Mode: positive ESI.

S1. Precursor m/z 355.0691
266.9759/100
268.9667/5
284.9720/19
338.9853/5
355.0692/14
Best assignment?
Likely siloxane background ion. This scan alone may not settle the call. (p = 0.93). Eluted at 10.4 min.

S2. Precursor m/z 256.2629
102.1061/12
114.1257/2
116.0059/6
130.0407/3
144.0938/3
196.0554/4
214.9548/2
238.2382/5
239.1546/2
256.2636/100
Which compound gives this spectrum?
Best ion formula, uncertain: C16H34NO+. This scan alone may not settle the call. Eluted at 9.3 min.

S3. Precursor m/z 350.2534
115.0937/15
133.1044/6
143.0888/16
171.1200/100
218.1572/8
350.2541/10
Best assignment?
Candidate ion formulas, none certain: C21H36NOS+ 0.41. Eluted at 7.7 min.

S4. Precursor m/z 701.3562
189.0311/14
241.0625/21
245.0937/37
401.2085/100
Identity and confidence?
Best ion formula, uncertain: C35H59O10P2+. (p = 0.75). Eluted at 9.1 min.
Peaks: 401.2085 = C20H34O6P+ | 245.0937 = C11H18O4P+ | 241.0625 = C11H14O4P+ | 189.0311 = C7H10O4P+

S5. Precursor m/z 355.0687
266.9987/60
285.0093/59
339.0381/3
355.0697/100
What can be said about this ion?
Likely siloxane background ion. (p = 0.95). Eluted at 8.7 min.

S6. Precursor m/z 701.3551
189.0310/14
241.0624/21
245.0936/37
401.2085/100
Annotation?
Best ion formula, uncertain: C35H59O10P2+. (p = 0.75). Eluted at 8.5 min.
Peaks: 401.2085 = C20H34O6P+ | 245.0936 = C11H18O4P+ | 241.0624 = C11H14O4P+ | 189.0310 = C7H10O4P+

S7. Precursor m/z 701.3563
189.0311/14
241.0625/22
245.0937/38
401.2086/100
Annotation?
Best ion formula, uncertain: C35H59O10P2+. (p = 0.75). Eluted at 8.7 min.
Peaks: 401.2086 = C20H34O6P+ | 245.0937 = C11H18O4P+ | 241.0625 = C11H14O4P+ | 189.0311 = C7H10O4P+

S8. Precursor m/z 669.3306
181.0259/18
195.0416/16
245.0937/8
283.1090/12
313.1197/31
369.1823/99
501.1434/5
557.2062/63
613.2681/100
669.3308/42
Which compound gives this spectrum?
Losses from the precursor: C4H8 to 613.2681. Candidate ion formulas, none certain: C41H46N2NaO5+ 0.23. Eluted at 9.0 min.

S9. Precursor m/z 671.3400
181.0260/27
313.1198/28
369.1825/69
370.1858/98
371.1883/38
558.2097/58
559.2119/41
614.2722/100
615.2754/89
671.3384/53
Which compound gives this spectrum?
Losses from the precursor: C4H8 to 615.2754. Candidate ion formulas, none certain: C35H52NaO11+ 0.08. Eluted at 8.8 min.

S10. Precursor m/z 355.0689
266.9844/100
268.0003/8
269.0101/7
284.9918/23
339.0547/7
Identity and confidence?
Likely siloxane background ion. This scan alone may not settle the call. (p = 0.93). Eluted at 8.8 min.

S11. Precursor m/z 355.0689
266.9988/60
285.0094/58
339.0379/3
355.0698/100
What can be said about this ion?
Likely siloxane background ion. (p = 0.95). Eluted at 8.8 min.

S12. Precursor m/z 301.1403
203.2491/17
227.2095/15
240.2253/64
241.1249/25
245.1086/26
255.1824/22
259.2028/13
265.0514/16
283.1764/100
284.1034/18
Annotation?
Best ion formula, uncertain: C16H22NaO4+. This scan alone may not settle the call. Eluted at 7.7 min.

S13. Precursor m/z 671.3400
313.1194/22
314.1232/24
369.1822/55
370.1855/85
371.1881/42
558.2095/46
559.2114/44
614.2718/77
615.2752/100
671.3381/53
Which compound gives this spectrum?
Losses from the precursor: C4H8 to 615.2752. Candidate ion formulas, none certain: C35H52NaO11+ 0.16. Eluted at 8.9 min.

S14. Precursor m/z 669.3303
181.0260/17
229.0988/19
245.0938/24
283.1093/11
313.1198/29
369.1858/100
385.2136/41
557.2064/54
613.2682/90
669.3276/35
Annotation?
Losses from the precursor: C4H8 to 613.2682. Candidate ion formulas, none certain: C41H46N2NaO5+ 0.23. Eluted at 9.1 min.

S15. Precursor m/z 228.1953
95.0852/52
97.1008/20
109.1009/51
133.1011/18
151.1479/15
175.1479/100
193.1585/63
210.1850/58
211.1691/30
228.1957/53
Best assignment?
Composition C13H26NO2+; not identified further. Class: Fatty Acyls. This scan alone may not settle the call. (p = 0.97). Eluted at 9.7 min.
Peaks: 228.1957 = C13H26NO2+ precursor | 211.1691 = C13H23O2+ loss of NH3 | 210.1850 = C13H24NO+ loss of H2O | 193.1585 = C13H21O+ loss of H2O + NH3 | 175.1479 = C13H19+ loss of 2 H2O + NH3 | 151.1479 = C11H19+ loss of C2H7NO2 | 133.1011 = C10H13+ loss of C3H13NO2 | 109.1009 = C8H13+ loss of C5H13NO2 | 97.1008 = C7H13+ loss of C6H13NO2 | 95.0852 = C7H11+ loss of C6H15NO2

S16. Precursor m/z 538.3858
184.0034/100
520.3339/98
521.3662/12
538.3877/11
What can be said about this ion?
Composition C27H57NO7P+; not identified further. This scan alone may not settle the call. Eluted at 9.7 min.

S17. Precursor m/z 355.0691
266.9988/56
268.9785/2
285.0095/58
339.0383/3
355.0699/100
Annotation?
Likely siloxane background ion. (p = 0.95). Eluted at 10.3 min.

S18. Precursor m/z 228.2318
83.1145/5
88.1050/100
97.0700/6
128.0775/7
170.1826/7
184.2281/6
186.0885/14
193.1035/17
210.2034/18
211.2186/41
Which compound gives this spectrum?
Best ion formula, uncertain: C14H30NO+. This scan alone may not settle the call. Some main peaks are unassigned, so the spectrum may be mixed. Eluted at 7.7 min.

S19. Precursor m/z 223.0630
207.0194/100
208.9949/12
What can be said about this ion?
Best ion formula, uncertain: C11H12ClN2O+. This scan alone may not settle the call. Some main peaks are unassigned, so the spectrum may be mixed. Eluted at 10.2 min.

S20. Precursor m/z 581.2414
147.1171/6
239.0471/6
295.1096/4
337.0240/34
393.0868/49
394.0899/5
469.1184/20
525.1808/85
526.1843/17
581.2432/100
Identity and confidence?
Losses from the precursor: C4H8 to 525.1808. Fragments with one fitting formula: 147.1171 C11H15+. Eluted at 7.8 min.

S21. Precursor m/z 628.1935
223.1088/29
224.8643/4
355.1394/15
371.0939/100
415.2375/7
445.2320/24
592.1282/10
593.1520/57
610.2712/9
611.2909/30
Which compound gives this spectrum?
Candidate ion formulas, none certain: C30H36ClNNaO10+ 0.09. Eluted at 10.2 min.

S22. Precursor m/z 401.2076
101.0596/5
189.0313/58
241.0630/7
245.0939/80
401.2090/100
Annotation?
Candidate ion formulas, none certain: C22H29N2O5+ 0.60. Top candidate: [M+H]+ of C22H28N2O5. Assuming C22H29N2O5+: fragment formulas: 245.0939 C13H13N2O3+, 241.0630 C13H9N2O3+, 189.0313 C9H5N2O3+, 101.0596 C5H9O2+. Eluted at 8.5 min.

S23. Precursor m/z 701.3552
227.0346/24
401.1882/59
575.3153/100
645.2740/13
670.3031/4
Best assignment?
Best ion formula, uncertain: C35H59O10P2+. This scan alone may not settle the call. (p = 0.71). Eluted at 8.9 min.
Peaks: 227.0346 = C13H7O4+

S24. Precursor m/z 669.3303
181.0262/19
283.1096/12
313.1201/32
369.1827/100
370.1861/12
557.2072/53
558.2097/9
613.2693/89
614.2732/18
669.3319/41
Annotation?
Losses from the precursor: C4H8 to 613.2693. Candidate ion formulas, none certain: C41H46N2NaO5+ 0.24. Eluted at 8.7 min.

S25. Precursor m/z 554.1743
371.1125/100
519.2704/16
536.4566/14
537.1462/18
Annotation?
Losses from the precursor: NH3 to 537.1462. Candidate ion formulas, none certain: C21H32NO16+ 0.31; C31H28N3O5S+ 0.19. Eluted at 8.8 min.

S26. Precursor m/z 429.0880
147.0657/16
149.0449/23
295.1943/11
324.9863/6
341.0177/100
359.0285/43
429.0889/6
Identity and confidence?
Likely siloxane background ion. (p = 0.95). Eluted at 9.5 min.

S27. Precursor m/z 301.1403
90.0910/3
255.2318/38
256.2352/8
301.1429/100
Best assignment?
Composition C16H22NaO4+; not identified further. Another ion of the same compound would help confirm this. Eluted at 9.9 min.

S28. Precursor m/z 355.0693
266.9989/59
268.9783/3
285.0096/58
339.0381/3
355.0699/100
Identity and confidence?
Likely siloxane background ion. (p = 0.95). Eluted at 10.2 min.

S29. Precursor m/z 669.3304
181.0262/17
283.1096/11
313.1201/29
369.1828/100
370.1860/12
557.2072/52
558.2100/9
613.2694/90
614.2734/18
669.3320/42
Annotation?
Losses from the precursor: C4H8 to 613.2694. Candidate ion formulas, none certain: C41H46N2NaO5+ 0.24. Eluted at 8.1 min.

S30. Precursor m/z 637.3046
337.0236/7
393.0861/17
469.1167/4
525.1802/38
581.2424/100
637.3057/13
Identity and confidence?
Best ion formula, uncertain: C33H51O8P2+. Another ion of the same compound would help confirm this. (p = 0.58). Eluted at 8.1 min.
Peaks: 637.3057 = C33H51O8P2+ precursor | 581.2424 = C29H43O8P2+ loss of C4H8 | 525.1802 = C25H35O8P2+ loss of C8H16 | 469.1167 = C21H27O8P2+ loss of C12H24 | 393.0861 = C15H23O8P2+ | 337.0236 = C11H15O8P2+

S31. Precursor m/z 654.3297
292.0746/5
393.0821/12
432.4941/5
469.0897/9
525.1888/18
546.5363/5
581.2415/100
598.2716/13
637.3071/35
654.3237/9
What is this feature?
C33H54NO8P2+; most likely C33H50O8P2 as [M+NH4]+. No structure assigned. This scan alone may not settle the call. (p = 0.74). Eluted at 8.0 min.
Peaks: 637.3071 = C33H51O8P2+ loss of NH3 | 598.2716 = C29H46NO8P2+ loss of C4H8 | 581.2415 = C29H43O8P2+ loss of C4H11N
Possible structures for C33H50O8P2 [M+NH4]+ (probability): 28% CC(C)(C)c1ccc(OP2(=O)OCC3(CO2)COP(=O)(Oc2ccc(C(C)(C)C)cc2C(C)(C)C)OC3)c(C(C)(C)C)c1 | 72% not listed

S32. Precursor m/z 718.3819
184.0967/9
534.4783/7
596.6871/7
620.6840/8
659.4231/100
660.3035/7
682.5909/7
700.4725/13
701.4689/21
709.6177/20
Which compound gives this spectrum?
Best ion formula, uncertain: C35H62NO10P2+. Another ion of the same compound would help confirm this. Some main peaks are unassigned, so the spectrum may be mixed. Eluted at 8.5 min.

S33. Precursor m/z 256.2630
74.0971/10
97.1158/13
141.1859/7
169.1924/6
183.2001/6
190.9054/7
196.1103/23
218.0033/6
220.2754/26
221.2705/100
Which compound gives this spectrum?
Best ion formula, uncertain: C16H34NO+. This scan alone may not settle the call. Some main peaks are unassigned, so the spectrum may be mixed. Eluted at 9.6 min.

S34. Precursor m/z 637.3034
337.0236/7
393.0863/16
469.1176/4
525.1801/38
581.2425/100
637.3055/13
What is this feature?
Best ion formula, uncertain: C33H51O8P2+. Another ion of the same compound would help confirm this. (p = 0.58). Eluted at 7.9 min.
Peaks: 637.3055 = C33H51O8P2+ precursor | 581.2425 = C29H43O8P2+ loss of C4H8 | 525.1801 = C25H35O8P2+ loss of C8H16 | 469.1176 = C21H27O8P2+ loss of C12H24 | 393.0863 = C15H23O8P2+ | 337.0236 = C11H15O8P2+

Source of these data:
Organism or sample type: Homo sapiens
Mass spectrometer: LTQ Velos ETD
Run details: clinical group: reference population, no known metabolic disease; material: cerebrospinal fluid; method: LC-MS/MS lipidomics, positive mode
Data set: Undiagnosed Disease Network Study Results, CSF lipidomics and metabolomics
